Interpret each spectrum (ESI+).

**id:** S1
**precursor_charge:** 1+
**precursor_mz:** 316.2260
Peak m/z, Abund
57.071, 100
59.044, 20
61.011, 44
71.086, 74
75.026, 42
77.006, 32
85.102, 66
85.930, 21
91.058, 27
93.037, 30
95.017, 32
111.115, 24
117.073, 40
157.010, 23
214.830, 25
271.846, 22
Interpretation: Ion formula probably C20H30NO2+. A better scan would help confirm this. Some main peaks are unassigned, so the spectrum may be mixed. Retention 1183 s. Collision energy 30.

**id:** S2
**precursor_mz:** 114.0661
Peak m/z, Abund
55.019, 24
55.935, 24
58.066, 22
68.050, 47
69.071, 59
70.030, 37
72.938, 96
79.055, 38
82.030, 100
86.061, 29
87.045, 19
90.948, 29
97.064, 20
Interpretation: Ion formula probably C4H8N3O+. This spectrum alone may not be enough to confirm it. Retention 1181 s. Collision energy 30.

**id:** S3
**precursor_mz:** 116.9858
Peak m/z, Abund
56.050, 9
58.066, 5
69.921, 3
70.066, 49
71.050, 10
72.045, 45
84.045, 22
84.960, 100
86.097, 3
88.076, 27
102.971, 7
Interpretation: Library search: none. No confident formula. Neutral losses: CH4O to 84.960. Retention 1188 s. Collision energy 30.

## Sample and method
Species: Homo sapiens
Acquired on: Agilent 6545 QTOF
Run details: genotype: KDM2B knockdown (shKDM2B); strain: MDA-MB-231; extract: 80% methanol; material: breast cancer cells; chromatography: Reversed phase; Agilent InfityLab Poroshell 120 SB-C18 (100 x 2.1mm, 2.7um)
Dataset: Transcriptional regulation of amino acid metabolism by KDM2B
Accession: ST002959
